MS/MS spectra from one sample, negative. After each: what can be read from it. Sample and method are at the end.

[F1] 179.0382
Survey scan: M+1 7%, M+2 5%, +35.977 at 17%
59.014:100%[C2H3O2-] 92.026:2%
Best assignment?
C6H11O4S-; most likely C6H12O4S as [M-H]-. No structure assigned. Estimated probability 0.89. Retention 508 s. CE 35.

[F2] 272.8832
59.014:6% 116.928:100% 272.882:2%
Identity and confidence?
Reads as inorganic or metal-containing ion. Estimated probability 0.80. Retention 508 s. CE 35.

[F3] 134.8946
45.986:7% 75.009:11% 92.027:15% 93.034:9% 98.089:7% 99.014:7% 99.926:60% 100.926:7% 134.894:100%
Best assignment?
Reads as inorganic or metal-containing ion. Estimated probability 0.80. Retention 508 s. CE 35.

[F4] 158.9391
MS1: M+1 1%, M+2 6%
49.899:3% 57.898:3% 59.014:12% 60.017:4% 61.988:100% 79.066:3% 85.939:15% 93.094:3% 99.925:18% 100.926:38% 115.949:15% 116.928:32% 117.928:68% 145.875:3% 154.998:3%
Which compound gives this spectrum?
Reads as inorganic or metal-containing ion. Estimated probability 0.80. Retention 509 s. CE 35.

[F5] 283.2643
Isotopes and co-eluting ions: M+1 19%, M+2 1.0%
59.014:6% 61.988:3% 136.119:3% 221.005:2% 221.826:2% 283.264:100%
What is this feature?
The ion is C18H35O2-. Retention 509 s. CE 35.

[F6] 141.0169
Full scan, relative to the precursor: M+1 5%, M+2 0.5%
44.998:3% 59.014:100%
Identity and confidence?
Likely salt cluster ion: C4H6O4Na-. Estimated probability 0.97. Retention 509 s. CE 35.

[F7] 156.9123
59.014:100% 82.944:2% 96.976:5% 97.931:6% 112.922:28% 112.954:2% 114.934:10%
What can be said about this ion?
Formula: undetermined. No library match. The spectrum may be mixed. Retention 510 s. CE 35.

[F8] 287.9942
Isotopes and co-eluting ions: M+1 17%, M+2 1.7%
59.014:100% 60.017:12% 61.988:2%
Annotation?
By mass alone: 59.014 C2H3O2-. Tentative formulas, best first: C8H8N3O5P2- 0.17. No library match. Retention 510 s. CE 35.

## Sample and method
Source: Homo sapiens
MS platform: Thermo Orbitrap Fusion Lumos Tribrid
Preparation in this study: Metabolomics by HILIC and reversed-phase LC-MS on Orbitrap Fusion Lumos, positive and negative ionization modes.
Treatment: rapamycin (mTOR inhibitor)
Health: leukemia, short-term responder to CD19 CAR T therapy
Material: CAR-T cells
Method: HILIC negative mode
Title: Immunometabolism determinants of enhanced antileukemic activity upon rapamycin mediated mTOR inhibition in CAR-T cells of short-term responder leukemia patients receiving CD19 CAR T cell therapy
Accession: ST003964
